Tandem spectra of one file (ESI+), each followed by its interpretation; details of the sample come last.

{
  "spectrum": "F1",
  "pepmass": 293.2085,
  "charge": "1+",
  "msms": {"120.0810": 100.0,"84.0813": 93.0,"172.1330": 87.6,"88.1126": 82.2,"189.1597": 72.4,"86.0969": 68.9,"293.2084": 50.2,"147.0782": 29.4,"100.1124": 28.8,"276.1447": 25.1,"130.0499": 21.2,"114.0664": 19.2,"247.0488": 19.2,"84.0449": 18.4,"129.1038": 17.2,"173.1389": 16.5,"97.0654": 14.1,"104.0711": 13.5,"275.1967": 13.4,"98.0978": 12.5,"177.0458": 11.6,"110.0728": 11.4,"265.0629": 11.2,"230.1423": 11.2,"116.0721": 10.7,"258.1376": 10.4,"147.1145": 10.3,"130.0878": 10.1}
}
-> Candidate ion formulas, none certain: C13H29N2O5+, score 0.38. By mass alone: 88.1126 C5H14N+, 86.0969 C5H12N+, 84.0813 C5H10N+. Often a marker: 86.0969 (leucine or isoleucine immonium), 84.0813 (lysine or pipecolate immonium); isomers are possible. Eluted at 30 s.

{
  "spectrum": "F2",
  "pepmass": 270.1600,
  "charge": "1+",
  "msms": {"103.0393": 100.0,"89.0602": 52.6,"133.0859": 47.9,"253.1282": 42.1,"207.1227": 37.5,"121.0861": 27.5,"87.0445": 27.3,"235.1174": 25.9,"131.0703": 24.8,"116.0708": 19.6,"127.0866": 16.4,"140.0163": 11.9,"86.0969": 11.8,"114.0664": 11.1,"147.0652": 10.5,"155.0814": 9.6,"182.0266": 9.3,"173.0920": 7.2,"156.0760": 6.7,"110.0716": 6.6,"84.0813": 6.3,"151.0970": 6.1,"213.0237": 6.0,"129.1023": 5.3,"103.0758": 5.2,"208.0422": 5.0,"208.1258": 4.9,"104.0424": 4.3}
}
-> By mass alone: 121.0861 C5H13O3+, 89.0602 C4H9O2+, 86.0969 C5H12N+. Often a marker: 89.0602 (polyethylene glycol unit); isomers are possible. Eluted at 33 s.

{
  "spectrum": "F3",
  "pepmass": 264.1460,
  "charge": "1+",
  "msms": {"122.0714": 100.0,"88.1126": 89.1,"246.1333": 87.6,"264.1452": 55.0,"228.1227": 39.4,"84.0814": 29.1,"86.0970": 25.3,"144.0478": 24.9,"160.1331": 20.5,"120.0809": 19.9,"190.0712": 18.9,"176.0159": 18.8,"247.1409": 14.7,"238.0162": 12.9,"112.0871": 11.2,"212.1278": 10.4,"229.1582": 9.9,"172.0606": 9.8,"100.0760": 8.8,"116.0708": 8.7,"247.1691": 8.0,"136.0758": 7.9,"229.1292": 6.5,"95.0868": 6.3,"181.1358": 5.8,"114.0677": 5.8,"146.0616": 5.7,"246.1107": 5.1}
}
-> By mass alone: 88.1126 C5H14N+, 86.0970 C5H12N+, 84.0814 C5H10N+. Often a marker: 86.0970 (leucine or isoleucine immonium), 84.0814 (lysine or pipecolate immonium); isomers are possible. Eluted at 34 s.

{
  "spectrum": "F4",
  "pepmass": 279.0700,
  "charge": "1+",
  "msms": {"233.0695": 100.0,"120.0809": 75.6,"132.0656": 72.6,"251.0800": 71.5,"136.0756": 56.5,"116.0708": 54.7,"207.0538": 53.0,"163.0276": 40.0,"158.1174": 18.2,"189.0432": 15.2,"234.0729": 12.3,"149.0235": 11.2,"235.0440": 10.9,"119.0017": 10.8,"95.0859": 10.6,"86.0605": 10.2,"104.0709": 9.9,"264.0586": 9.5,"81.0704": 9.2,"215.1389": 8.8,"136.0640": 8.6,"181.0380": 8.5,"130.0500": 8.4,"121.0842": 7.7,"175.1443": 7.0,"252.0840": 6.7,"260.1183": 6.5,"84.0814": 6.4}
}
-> By mass alone: 132.0656 C5H10NO3+, 116.0708 C5H10NO2+, 95.0859 C7H11+. Eluted at 36 s.

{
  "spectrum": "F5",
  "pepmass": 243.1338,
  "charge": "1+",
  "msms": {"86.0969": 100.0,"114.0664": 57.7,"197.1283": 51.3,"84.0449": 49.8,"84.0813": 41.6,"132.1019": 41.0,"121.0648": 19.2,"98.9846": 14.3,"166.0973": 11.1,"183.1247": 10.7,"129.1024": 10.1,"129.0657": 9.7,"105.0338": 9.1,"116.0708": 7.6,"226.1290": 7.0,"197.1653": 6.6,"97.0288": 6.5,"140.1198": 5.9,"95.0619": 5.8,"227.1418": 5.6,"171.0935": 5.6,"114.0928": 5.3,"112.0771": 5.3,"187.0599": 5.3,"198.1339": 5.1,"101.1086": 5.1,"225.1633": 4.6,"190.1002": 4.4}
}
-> Assigned ions: 197.1283 C10H17N2O2+, 86.0969 C5H12N+. Likely formula C11H18N2O4 ([M+H]+, ion C11H19N2O4+). Eluted at 37 s.
Structure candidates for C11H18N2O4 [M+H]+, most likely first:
  Pyroglutamylleucine, CC(C)CC(NC(=O)C1CCC(=O)N1)C(=O)O: 0.07
  PyroglutamylIsoleucine, CCC(C)C(NC(=O)C1CCC(=O)N1)C(=O)O: 0.05
  something else: 0.88

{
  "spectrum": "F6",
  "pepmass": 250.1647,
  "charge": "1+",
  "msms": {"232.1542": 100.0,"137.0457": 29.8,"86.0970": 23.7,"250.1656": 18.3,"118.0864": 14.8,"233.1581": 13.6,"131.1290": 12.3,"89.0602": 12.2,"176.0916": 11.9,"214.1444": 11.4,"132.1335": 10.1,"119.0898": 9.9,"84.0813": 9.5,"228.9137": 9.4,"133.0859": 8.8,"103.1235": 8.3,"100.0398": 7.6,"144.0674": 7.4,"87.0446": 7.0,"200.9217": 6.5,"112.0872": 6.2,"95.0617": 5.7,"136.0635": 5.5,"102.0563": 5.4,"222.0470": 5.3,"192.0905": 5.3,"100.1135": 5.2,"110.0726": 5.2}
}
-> Main product ions: 232.1542 C11H22NO4+, 214.1444 C11H20NO3+, 176.0916 C7H14NO4+, 118.0864 C5H12NO2+, 89.0602 C4H9O2+, 86.0970 C5H12N+. Likely formula C11H23NO5 ([M+H]+, ion C11H24NO5+). Eluted at 37 s.

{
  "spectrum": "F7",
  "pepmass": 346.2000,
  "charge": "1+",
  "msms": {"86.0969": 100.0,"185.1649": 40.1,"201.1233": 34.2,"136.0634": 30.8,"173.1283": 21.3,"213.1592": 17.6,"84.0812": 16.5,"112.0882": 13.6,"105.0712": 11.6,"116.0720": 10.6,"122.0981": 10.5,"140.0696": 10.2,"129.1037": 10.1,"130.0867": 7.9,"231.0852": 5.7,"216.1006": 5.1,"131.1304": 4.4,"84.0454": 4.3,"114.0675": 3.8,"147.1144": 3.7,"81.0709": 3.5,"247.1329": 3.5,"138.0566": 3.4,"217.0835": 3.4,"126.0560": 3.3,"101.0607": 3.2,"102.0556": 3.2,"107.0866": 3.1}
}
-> By mass alone: 130.0867 C6H12NO2+, 86.0969 C5H12N+, 84.0812 C5H10N+. Often a marker: 86.0969 (leucine or isoleucine immonium), 84.0812 (lysine or pipecolate immonium); isomers are possible. Eluted at 38 s.

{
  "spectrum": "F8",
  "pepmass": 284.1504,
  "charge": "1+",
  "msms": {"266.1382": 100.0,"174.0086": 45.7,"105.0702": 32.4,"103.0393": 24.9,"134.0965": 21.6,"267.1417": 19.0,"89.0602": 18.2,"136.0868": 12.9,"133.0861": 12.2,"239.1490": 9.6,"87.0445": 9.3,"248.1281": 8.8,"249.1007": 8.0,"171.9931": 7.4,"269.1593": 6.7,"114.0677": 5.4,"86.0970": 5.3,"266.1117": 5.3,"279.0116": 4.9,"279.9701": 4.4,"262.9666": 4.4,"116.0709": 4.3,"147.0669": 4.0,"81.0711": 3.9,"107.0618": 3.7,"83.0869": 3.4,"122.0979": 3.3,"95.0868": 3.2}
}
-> Likely formula C14H21NO5 ([M+H]+, ion C14H22NO5+). Eluted at 48 s.

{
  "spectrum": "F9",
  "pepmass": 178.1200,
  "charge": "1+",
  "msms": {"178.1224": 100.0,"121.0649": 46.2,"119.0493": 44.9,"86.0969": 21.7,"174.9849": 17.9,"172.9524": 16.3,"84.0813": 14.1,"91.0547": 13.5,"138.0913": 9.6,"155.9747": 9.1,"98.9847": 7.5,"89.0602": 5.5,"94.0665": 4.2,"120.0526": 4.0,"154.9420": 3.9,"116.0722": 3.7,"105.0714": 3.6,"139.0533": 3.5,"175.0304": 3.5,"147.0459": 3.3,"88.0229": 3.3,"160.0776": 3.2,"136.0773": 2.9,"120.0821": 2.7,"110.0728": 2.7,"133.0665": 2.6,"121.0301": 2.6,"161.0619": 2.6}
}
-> Assigned ions: 121.0649 C8H9O+, 119.0493 C8H7O+, 86.0969 C5H12N+, 84.0813 C5H10N+. Likely formula C11H15NO ([M+H]+, ion C11H16NO+). Eluted at 48 s.

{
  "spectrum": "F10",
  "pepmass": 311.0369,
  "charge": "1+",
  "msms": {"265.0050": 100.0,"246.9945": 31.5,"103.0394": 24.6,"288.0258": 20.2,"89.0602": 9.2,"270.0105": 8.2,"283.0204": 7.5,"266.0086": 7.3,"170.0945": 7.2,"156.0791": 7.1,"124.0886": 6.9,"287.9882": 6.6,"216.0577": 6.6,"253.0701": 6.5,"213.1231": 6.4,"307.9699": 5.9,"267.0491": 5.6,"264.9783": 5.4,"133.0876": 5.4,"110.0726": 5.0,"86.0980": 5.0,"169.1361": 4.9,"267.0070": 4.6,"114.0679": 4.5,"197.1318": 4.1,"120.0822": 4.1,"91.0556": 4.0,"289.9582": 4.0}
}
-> By mass alone: 103.0394 C4H7O3+, 89.0602 C4H9O2+. Eluted at 57 s.

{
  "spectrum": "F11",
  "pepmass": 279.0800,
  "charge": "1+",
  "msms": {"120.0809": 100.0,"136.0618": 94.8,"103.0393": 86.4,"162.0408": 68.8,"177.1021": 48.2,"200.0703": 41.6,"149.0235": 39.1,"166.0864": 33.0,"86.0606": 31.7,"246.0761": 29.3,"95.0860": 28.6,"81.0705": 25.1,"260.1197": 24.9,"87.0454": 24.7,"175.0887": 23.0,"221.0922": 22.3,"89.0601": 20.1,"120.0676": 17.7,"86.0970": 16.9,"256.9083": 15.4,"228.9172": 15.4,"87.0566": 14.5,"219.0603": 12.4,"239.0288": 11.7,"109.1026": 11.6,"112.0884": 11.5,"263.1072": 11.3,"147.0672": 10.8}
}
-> Mass differences fit C2H4O2 to 219.0603. By mass alone: 120.0809 C8H10N+, 95.0860 C7H11+, 86.0606 C4H8NO+. Often a marker: 120.0809 (phenylalanine immonium); isomers are possible. Eluted at 64 s.

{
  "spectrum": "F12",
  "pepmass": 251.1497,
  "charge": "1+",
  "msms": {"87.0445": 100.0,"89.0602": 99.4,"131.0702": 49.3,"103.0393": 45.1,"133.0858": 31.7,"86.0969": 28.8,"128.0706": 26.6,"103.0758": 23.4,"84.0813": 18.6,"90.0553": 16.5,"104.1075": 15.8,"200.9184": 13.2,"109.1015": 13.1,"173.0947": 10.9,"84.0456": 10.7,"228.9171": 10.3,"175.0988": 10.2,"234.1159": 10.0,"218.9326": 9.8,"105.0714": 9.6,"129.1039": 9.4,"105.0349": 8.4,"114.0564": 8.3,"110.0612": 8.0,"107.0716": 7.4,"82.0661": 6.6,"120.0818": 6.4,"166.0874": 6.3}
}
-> By mass alone: 103.0393 C4H7O3+, 89.0602 C4H9O2+, 87.0445 C4H7O2+. Often a marker: 89.0602 (polyethylene glycol unit); isomers are possible. Eluted at 96 s.

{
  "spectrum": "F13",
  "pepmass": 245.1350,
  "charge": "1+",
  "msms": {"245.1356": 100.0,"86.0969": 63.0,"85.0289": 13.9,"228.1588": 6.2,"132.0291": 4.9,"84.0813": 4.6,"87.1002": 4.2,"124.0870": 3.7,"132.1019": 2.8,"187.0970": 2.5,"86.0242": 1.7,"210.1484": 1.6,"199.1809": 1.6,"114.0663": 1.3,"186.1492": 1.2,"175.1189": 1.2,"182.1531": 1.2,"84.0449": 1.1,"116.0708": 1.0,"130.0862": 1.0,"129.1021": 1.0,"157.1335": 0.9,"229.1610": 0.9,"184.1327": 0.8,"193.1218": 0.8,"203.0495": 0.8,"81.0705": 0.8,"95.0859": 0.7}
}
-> Not annotated. Eluted at 105 s.

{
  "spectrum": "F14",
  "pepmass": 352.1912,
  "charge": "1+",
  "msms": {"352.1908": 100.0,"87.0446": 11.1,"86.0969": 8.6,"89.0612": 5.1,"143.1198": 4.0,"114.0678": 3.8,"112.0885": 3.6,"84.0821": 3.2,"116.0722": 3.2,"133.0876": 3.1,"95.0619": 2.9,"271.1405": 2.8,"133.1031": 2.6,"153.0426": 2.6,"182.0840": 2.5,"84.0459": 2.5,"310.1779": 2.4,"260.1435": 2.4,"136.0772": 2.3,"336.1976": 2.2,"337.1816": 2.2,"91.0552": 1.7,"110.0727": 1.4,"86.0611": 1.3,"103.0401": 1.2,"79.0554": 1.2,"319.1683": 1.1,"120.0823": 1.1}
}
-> By mass alone: 91.0552 C7H7+, 87.0446 C4H7O2+, 86.0969 C5H12N+. Often a marker: 91.0552 (benzyl or tropylium), 86.0969 (leucine or isoleucine immonium); isomers are possible. Eluted at 110 s.

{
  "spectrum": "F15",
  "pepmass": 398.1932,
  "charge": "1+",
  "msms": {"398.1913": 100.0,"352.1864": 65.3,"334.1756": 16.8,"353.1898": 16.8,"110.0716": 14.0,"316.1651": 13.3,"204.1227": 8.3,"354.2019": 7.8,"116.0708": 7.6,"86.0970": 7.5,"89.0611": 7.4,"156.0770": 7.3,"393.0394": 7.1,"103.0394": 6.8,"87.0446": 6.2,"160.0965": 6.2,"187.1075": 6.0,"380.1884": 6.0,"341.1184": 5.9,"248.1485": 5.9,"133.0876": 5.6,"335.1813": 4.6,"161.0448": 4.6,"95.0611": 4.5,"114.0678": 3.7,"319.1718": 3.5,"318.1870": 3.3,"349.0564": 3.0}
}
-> Candidate ion formulas, none certain: C18H28N3O7+, score 0.20. By mass alone: 116.0708 C5H10NO2+, 103.0394 C4H7O3+, 86.0970 C5H12N+. Eluted at 111 s.

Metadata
Sample origin: Homo sapiens
MS platform: Q Exactive
Preparation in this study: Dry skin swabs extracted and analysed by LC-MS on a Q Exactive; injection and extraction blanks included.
Sample metadata: material: skin swab, left hip (dry swab); clinical group: post rupture; time: 14 days since placement
Title: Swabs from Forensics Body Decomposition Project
